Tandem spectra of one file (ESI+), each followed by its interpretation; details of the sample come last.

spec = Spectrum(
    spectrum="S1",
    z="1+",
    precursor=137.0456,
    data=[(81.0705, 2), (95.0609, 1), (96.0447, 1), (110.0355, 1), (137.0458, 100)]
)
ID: Best ion formula, uncertain: C5H5N4O+. It comes off at 541 s. Energy setting: 35.

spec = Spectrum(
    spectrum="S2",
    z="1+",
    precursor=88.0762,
    data=[(61.0113, 1), (70.0658, 17, "C4H8N+ loss of H2O"), (88.0762, 100, "C4H10NO+ precursor")]
)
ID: C4H10NO+; most likely C4H9NO as [M+H]+. No structure assigned. Estimated probability 0.80. It comes off at 541 s. Energy setting: 35.
Structure candidates for C4H9NO [M+H]+, most likely first: 2-(1-Aziridinyl)ethanol, OCCN1CC1: 0.31; 3-aminobut-3-en-2-ol, C=C(N)C(C)O: 0.08; 3-amino-2-methylprop-2-en-1-ol, CC(=CN)CO: 0.07; other: 0.54

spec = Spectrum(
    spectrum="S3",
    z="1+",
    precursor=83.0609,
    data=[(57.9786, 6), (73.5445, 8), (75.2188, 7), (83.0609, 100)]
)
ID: Best ion formula, uncertain: C4H7N2+. Another ion of the same compound would help confirm this. It comes off at 545 s. Energy setting: 35.
